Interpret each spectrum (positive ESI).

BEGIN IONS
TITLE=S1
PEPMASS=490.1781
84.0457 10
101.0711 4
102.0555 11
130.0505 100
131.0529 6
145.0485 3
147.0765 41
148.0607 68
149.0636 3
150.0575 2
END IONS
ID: Probably not a sample metabolite as such: magnesium adduct ion, MgC17H30N4O11+. Retention 20 s.

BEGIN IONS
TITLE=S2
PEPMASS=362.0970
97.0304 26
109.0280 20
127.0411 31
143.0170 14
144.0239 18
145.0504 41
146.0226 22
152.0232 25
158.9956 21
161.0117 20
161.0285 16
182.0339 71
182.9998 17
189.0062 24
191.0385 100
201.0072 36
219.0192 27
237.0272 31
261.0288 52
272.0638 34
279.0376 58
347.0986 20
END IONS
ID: Losses from the precursor: C6H12O6 to 182.0339. Retention 23 s.

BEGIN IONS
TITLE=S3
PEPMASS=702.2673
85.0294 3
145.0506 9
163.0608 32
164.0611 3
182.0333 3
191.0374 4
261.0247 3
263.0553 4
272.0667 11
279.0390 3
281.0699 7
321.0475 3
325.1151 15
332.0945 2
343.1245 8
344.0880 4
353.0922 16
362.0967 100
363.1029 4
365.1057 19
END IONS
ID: Not annotated. Retention 42 s.

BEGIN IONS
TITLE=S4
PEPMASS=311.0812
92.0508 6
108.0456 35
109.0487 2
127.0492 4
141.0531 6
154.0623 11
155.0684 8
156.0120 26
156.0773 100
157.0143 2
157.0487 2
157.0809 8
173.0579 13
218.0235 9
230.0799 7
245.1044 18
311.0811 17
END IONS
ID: [M+H]+ of C12H14N4O4S, probably Sulfadimethoxine, COc1cc(NS(=O)(=O)c2ccc(N)cc2)nc(OC)n1. Likely class: Benzene and substituted derivatives. Retention 231 s.
Candidates for C12H14N4O4S [M+H]+, with the chance of each: Sulfadimethoxine, COc1cc(NS(=O)(=O)c2ccc(N)cc2)nc(OC)n1, p=79%; sulphamoprine, COc1cc(OC)nc(NS(=O)(=O)c2ccc(N)cc2)n1, p=9%; Sulfadoxine, COc1ncnc(NS(=O)(=O)c2ccc(N)cc2)c1OC, p=5%; not listed, p=7%

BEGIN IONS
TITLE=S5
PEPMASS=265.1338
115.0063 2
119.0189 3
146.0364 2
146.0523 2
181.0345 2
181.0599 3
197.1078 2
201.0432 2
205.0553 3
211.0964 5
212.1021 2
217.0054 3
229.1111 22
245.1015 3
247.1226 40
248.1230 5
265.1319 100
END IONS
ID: Tentative composition C17H17N2O+. A better scan would help confirm this. Retention 365 s.

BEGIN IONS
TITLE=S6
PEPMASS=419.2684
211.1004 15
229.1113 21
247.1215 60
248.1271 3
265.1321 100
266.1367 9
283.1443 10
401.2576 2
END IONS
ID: Candidate ion formulas, none certain: C19H39N4O4S+, score 0.12. Retention 368 s.

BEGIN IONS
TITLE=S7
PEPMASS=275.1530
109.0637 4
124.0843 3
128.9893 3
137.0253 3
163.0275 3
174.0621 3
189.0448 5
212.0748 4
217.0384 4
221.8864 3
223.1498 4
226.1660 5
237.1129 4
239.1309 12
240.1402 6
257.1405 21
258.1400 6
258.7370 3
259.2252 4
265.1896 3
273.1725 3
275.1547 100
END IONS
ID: Losses from the precursor: 2 H2O to 239.1309. Retention 415 s.

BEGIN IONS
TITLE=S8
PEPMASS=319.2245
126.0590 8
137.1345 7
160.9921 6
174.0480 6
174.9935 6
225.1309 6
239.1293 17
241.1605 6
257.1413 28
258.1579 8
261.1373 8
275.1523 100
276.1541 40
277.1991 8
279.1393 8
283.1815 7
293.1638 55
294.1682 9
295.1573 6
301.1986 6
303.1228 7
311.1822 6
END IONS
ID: The ion is C18H32NaO3+. This ion alone may not settle the call. Much of the strong signal is not assigned to this ion. Retention 420 s.

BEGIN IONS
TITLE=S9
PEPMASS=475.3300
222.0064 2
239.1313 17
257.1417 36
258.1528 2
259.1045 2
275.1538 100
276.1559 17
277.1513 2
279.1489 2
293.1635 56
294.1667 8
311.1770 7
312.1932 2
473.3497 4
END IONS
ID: Candidate ion formulas, none certain: C31H43N2O2+, score 0.11. Retention 420 s.

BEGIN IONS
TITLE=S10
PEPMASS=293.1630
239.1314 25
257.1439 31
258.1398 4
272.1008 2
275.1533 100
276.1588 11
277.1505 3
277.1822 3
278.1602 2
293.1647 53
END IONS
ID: Candidate ion formulas, none certain: C11H25N4O3S+, score 0.32. Losses from the precursor: H2O to 275.1533, 3 H2O to 239.1314. Retention 421 s.

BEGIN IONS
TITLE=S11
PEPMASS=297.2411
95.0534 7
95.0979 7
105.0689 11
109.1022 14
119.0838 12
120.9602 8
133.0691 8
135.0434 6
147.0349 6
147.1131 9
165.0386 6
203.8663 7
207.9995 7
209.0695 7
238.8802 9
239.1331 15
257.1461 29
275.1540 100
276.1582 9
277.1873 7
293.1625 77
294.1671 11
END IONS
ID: Tentative composition C18H33O3+. A better scan would help confirm this. Much of the strong signal is not assigned to this ion. Retention 423 s.

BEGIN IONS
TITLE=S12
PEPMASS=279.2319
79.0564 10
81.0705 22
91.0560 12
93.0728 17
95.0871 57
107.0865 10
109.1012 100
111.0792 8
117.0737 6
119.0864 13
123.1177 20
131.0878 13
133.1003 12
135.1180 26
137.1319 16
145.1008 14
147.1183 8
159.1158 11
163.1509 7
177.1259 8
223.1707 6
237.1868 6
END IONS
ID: The ion is C18H31O2+. A better scan would help confirm this. Retention 461 s.

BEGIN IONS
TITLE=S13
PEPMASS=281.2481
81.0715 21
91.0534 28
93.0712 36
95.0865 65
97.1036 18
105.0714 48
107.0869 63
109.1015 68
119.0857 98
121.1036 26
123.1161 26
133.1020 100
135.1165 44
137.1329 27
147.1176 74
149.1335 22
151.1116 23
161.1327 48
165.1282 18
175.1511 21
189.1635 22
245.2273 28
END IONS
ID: The ion is C18H33O2+. A better scan would help confirm this. Retention 485 s.

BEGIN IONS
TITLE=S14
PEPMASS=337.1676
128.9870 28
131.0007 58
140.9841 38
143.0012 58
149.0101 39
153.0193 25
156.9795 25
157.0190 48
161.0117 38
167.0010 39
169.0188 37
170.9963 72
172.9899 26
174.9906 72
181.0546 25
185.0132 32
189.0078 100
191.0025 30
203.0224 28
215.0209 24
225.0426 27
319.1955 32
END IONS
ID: Likely metal adduct ion. Retention 485 s.

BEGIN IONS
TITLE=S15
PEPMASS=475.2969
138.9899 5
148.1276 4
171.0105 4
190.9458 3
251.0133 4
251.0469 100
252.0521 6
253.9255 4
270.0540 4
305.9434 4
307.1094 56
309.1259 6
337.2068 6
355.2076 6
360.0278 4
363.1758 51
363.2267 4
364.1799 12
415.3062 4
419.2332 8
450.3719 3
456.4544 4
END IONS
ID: [M+H]+ of C28H43O4P; best candidate, uncertain: bis(2,4-ditert-butylphenyl) hydrogen phosphate, CC(C)(C)c1ccc(OP(=O)(O)Oc2ccc(C(C)(C)C)cc2C(C)(C)C)c(C(C)(C)C)c1. Likely class: Organic phosphoric acids and derivatives. A better scan would help confirm this. Retention 494 s.
Candidates for C28H43O4P [M+H]+, with the chance of each: bis(2,4-ditert-butylphenyl) hydrogen phosphate, CC(C)(C)c1ccc(OP(=O)(O)Oc2ccc(C(C)(C)C)cc2C(C)(C)C)c(C(C)(C)C)c1, p=54%; not listed, p=46%

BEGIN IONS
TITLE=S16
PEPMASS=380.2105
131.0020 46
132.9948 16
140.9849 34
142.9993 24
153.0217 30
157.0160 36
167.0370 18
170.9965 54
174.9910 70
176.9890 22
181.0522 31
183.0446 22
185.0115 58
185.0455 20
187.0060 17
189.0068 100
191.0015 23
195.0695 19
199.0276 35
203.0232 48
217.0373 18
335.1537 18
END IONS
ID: Likely metal adduct ion. Retention 513 s.

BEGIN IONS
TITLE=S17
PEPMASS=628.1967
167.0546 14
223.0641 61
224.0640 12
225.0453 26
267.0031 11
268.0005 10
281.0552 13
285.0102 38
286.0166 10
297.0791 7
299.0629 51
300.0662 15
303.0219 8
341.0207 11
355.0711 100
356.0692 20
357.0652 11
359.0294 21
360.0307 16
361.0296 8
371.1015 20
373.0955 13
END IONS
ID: Likely siloxane background ion. Retention 545 s.

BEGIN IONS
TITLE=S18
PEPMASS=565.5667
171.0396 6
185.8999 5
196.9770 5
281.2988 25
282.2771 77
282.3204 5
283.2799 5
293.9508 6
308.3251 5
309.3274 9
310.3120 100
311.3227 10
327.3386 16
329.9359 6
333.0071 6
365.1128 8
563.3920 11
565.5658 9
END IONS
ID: The ion is C36H73N2O2+. A better scan would help confirm this. Retention 546 s.

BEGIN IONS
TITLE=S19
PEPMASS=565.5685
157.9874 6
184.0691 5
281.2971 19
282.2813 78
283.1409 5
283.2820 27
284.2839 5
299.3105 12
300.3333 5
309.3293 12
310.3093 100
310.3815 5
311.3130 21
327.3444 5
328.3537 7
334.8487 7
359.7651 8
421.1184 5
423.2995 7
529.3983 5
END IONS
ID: The ion is C36H73N2O2+. A better scan would help confirm this. Retention 547 s.

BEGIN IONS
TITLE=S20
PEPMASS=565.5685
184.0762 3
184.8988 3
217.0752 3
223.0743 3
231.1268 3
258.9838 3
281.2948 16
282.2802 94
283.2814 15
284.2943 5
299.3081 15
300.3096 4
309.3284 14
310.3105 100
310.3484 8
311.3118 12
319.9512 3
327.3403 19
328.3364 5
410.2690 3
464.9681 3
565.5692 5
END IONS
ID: Fragment formulas: 310.3484 C21H44N+, 310.3105 C20H40NO+, 284.2943 C18H38NO+, 282.2802 C18H36NO+, 281.2948 C18H37N2+. Likely N-[2-(hexadecanoylamino)ethyl]octadecanamide, CCCCCCCCCCCCCCCCCC(=O)NCCNC(=O)CCCCCCCCCCCCCCC or a close isomer (C36H72N2O2, [M+H]+). Likely class: Fatty Acyls. Retention 562 s.
Candidates for C36H72N2O2 [M+H]+, with the chance of each: N-[2-(hexadecanoylamino)ethyl]octadecanamide, CCCCCCCCCCCCCCCCCC(=O)NCCNC(=O)CCCCCCCCCCCCCCC, p=73%; not listed, p=27%

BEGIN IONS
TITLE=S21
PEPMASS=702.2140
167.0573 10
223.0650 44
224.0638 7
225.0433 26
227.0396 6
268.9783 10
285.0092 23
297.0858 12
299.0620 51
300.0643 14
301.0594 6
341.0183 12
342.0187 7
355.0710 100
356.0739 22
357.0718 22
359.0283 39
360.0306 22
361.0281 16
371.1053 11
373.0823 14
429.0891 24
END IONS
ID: Likely siloxane background ion. Retention 572 s.

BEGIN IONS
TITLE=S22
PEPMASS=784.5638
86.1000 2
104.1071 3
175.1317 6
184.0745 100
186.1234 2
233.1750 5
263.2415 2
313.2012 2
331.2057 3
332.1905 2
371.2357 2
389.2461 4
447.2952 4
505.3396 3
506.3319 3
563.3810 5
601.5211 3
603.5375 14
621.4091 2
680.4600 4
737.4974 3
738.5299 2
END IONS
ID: Tentative composition C44H83NO6PS+. A better scan would help confirm this. Retention 576 s.

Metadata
Sample origin: Homo sapiens
Acquired on: maXis
Sample metadata: method: positive ESI, C18 RP-UPLC, maXis Impact, 5 uL injection; material: breast milk; extract: methanol-water (4:1); clinical group: healthy
Tags: breast milk, GNPS, SEED CMI
